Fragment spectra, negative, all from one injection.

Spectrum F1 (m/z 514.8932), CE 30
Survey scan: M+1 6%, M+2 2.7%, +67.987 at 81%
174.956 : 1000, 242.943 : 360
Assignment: Reads as inorganic or metal-containing ion. This scan alone may not settle the call. Estimated probability 0.78. tR 262 s.

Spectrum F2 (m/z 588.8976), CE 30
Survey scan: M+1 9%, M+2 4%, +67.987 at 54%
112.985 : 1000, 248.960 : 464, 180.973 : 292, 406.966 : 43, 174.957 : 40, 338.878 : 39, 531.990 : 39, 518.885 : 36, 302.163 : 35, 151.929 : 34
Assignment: Reads as inorganic or metal-containing ion. Estimated probability 0.80. tR 262 s.

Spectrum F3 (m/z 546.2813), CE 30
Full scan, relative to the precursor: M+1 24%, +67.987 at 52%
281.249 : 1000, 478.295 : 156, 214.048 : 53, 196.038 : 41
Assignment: Probably LPE 18:1, C23H46NO7P, as [M-H+HCOONa]-. Another ion of the same compound would help confirm this. Estimated probability 0.78. tR 262 s.
Peak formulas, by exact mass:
- 281.249 C18H33O2-
- 478.295 C23H45NO7P- loss of CHNaO2

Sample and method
Source: Helicoverpa armigera
MS platform: Thermo Fusion Tribrid Orbitrap
Study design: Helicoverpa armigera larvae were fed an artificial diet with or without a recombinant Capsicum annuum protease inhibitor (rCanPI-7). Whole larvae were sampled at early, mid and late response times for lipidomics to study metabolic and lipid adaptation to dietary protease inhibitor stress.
Sample metadata: time: late response (48 h); treatment: artificial diet (control); material: whole larvae; method: negative mode; medium: artificial diet
Project: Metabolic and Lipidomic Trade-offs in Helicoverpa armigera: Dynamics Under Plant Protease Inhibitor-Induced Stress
